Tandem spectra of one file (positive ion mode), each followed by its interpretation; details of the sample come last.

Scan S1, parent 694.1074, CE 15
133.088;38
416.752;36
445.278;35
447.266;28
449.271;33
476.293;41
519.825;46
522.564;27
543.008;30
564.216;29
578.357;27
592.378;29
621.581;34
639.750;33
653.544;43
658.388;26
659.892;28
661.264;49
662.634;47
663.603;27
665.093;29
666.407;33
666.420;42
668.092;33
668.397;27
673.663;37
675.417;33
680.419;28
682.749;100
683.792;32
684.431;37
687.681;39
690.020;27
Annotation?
Likely multiply charged ion. This ion alone may not settle the call. The spectrum may be mixed. Eluted at 629 s.

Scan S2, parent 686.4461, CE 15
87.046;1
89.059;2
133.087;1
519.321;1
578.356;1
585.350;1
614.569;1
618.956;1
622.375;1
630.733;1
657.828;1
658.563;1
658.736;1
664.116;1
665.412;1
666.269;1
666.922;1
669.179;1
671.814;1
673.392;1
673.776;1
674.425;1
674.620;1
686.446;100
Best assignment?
Ion formula probably C36H64NO11+. This spectrum alone may not be enough to confirm it. The spectrum may be mixed. Eluted at 566 s.

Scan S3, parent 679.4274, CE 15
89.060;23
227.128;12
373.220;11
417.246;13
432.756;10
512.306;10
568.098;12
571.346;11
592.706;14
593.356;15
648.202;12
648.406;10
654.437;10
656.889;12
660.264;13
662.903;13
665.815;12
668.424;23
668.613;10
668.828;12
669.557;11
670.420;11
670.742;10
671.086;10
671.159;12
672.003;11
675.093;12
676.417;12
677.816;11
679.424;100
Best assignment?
Likely multiply charged ion. This ion alone may not settle the call. The spectrum may be mixed. Eluted at 590 s.

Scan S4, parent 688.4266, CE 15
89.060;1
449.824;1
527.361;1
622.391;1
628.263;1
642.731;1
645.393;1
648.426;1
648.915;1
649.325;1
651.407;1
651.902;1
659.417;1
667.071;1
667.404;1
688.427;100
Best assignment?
Likely multiply charged ion. This ion alone may not settle the call. The spectrum may be mixed. Eluted at 495 s.

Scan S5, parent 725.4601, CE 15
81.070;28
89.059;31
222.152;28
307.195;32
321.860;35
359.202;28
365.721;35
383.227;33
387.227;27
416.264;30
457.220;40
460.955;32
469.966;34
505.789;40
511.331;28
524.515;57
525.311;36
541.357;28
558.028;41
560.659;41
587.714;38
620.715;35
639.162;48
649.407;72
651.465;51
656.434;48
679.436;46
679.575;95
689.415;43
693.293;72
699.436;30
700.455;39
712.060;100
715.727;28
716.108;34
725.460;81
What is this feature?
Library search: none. No confident formula. Mass differences fit C2H2O3 to 651.465. The spectrum may be mixed. Eluted at 719 s.

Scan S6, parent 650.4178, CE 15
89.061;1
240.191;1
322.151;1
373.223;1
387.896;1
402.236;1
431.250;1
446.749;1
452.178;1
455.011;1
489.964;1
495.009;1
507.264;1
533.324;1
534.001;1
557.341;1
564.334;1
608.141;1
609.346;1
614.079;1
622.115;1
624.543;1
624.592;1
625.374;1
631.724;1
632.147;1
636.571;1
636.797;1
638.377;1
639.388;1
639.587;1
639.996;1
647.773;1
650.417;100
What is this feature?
Likely multiply charged ion. This ion alone may not settle the call. The spectrum may be mixed. Eluted at 551 s.

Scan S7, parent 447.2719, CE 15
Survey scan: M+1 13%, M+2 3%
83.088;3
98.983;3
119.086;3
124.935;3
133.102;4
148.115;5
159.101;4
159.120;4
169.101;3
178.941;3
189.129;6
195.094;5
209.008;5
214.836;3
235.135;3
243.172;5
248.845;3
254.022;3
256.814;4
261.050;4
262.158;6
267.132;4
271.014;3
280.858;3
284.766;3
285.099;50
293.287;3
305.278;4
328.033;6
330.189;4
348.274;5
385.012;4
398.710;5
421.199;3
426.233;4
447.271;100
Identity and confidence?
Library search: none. No confident formula. Eluted at 474 s.

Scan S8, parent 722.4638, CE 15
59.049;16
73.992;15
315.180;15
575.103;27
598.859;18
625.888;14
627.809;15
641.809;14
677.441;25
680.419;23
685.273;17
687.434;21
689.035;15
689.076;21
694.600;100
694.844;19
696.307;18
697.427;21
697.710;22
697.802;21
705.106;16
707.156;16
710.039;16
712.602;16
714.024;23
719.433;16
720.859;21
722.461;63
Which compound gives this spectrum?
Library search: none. No confident formula. The spectrum may be mixed. Eluted at 622 s.

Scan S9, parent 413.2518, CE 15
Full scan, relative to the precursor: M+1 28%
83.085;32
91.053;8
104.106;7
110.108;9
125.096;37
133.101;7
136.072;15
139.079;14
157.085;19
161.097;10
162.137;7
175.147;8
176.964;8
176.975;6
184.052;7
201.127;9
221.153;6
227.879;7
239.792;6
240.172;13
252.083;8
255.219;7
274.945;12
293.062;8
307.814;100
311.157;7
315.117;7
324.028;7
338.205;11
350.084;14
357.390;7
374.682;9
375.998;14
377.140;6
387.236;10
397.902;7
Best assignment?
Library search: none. No confident formula. Eluted at 476 s.

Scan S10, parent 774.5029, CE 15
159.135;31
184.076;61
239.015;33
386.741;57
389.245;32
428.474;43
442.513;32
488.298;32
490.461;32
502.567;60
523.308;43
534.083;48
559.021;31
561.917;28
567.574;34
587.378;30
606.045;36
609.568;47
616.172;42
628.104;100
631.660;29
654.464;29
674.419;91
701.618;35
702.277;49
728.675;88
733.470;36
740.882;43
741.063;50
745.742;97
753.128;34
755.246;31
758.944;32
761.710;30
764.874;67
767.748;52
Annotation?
Ion formula probably C44H73NO8P+. Some main peaks are unassigned, so the spectrum may be mixed. The spectrum may be mixed. Eluted at 711 s.

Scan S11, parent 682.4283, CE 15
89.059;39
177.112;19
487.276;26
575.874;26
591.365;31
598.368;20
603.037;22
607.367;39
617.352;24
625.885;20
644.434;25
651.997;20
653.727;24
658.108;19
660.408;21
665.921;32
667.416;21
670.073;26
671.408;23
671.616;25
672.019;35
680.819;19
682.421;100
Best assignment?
Likely multiply charged ion. This ion alone may not settle the call. The spectrum may be mixed. Eluted at 575 s.

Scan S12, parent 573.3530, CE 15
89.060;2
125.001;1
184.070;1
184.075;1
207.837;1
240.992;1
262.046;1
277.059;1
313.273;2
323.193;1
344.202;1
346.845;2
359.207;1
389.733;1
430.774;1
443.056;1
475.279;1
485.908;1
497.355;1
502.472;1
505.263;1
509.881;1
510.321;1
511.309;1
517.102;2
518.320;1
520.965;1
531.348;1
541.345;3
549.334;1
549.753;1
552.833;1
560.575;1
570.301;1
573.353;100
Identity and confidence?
Likely multiply charged ion. This ion alone may not settle the call. The spectrum may be mixed. Eluted at 525 s.

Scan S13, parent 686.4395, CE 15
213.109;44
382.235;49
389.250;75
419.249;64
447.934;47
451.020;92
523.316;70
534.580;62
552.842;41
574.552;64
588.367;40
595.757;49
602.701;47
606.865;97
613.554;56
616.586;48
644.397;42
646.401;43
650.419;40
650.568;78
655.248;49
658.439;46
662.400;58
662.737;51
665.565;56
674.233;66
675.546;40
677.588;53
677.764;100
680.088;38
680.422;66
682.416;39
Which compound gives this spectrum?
Likely multiply charged ion. This ion alone may not settle the call. The spectrum may be mixed. Eluted at 674 s.

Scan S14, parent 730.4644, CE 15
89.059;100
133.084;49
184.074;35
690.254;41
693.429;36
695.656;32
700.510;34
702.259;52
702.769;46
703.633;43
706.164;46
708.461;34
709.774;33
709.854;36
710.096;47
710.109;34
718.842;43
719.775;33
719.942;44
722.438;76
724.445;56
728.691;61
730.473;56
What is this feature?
Likely multiply charged ion. This ion alone may not settle the call. The spectrum may be mixed. Eluted at 585 s.

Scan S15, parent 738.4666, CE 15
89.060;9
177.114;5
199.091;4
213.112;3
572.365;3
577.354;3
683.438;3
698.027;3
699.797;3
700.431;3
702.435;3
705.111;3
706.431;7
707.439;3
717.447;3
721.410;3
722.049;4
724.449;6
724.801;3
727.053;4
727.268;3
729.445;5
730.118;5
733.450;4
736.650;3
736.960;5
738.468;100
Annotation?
Likely multiply charged ion. This ion alone may not settle the call. The spectrum may be mixed. Eluted at 575 s.

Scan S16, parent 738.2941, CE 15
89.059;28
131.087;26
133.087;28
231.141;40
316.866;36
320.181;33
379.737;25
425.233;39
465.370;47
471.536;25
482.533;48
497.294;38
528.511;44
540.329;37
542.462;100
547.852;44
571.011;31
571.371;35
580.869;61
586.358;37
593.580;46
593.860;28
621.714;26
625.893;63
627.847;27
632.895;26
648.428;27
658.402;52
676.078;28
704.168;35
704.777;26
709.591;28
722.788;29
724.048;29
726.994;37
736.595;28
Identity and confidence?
Ion formula probably C35H48NO16+. Some main peaks are unassigned, so the spectrum may be mixed. The spectrum may be mixed. Eluted at 716 s.

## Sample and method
Acquired on: Waters SYNAPT G2-S
